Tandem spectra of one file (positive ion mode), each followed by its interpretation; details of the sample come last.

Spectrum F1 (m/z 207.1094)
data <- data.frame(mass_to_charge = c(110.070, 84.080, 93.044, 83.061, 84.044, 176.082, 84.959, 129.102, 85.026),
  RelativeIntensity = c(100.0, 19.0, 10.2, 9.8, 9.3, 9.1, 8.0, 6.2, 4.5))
By mass alone: 129.102 C6H13N2O+, 84.080 C5H10N+, 84.044 C4H6NO+, 83.061 C4H7N2+. Commonly read as 84.080 (lysine or pipecolate immonium), though other structures fit. Candidate ion formulas, none certain: C6H15N4O4+ 0.09. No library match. tR 0.2 min.

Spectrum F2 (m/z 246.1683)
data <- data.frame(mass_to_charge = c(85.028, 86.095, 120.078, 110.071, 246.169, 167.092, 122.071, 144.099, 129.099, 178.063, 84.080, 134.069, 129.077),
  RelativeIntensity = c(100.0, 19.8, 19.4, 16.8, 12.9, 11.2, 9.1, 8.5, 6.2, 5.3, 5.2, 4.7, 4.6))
Ion formula probably C12H24NO4+. tR 1.9 min.
Peak formulas, by exact mass: 84.080 C5H10N+; 85.028 C4H5O2+; 86.095 C5H12N+; 246.169 precursor

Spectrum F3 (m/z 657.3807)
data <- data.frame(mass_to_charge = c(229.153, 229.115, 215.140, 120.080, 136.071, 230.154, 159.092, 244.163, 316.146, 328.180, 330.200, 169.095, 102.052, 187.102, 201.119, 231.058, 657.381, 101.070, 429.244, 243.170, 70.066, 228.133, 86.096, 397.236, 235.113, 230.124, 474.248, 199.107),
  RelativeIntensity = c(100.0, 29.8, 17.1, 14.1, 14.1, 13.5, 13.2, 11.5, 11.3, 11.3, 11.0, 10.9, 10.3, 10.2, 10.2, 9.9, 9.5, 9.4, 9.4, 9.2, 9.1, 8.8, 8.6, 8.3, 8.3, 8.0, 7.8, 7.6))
By mass alone: 101.070 C4H9N2O+, 86.096 C5H12N+. Formula: undetermined. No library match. tR 3.5 min.

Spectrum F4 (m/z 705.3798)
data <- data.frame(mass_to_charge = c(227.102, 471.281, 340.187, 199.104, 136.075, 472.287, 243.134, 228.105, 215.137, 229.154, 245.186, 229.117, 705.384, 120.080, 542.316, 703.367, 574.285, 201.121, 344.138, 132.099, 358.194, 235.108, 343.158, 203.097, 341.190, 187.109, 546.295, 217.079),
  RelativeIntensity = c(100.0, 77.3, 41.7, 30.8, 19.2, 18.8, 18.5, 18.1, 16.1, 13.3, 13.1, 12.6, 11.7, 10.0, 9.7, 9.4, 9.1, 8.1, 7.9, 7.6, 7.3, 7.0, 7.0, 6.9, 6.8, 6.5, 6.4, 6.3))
Formula: undetermined. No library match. tR 3.6 min.

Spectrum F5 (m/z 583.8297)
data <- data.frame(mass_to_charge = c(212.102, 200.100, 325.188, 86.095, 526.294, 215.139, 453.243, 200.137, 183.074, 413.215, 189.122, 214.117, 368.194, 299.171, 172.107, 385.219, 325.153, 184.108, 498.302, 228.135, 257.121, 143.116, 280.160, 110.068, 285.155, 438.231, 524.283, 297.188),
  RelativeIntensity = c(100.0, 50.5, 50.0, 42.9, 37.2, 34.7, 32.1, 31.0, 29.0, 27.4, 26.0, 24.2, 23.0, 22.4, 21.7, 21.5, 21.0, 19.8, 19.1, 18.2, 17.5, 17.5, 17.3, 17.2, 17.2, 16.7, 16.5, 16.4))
By mass alone: 86.095 C5H12N+. Commonly read as 86.095 (leucine or isoleucine immonium), though other structures fit. Formula: undetermined. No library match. tR 3.7 min.

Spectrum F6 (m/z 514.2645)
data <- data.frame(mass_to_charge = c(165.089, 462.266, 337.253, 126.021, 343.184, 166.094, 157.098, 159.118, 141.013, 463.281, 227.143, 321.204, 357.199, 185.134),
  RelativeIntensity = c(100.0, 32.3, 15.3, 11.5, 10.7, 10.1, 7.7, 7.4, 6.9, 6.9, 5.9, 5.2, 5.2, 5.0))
Likely formula C25H36O10 ([M+NH4]+, ion C25H40NO10+). This ion alone may not settle the call. tR 4.7 min.
Peak formulas, by exact mass: 157.098 C12H13+; 165.089 C10H13O2+; 227.143 C16H19O+; 321.204 C19H29O4+; 357.199 C22H29O4+

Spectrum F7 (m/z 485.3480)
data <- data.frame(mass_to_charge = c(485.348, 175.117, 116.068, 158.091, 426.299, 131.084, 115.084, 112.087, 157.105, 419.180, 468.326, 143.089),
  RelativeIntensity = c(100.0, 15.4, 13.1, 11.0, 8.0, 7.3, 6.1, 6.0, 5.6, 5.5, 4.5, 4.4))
Likely formula C28H44N4O3 ([M+H]+, ion C28H45N4O3+). Likely class: Carboxylic acids and derivatives. A better scan would help confirm this. tR 6.2 min.
Peak formulas, by exact mass: 115.084 C5H11N2O+; 131.084 C10H11+; 158.091 C6H12N3O2+; 175.117 C6H15N4O2+; 426.299 C27H40NO3+ loss of CH5N3; 485.348 precursor

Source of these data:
Species: Mus musculus
Acquired on: impact
Preparation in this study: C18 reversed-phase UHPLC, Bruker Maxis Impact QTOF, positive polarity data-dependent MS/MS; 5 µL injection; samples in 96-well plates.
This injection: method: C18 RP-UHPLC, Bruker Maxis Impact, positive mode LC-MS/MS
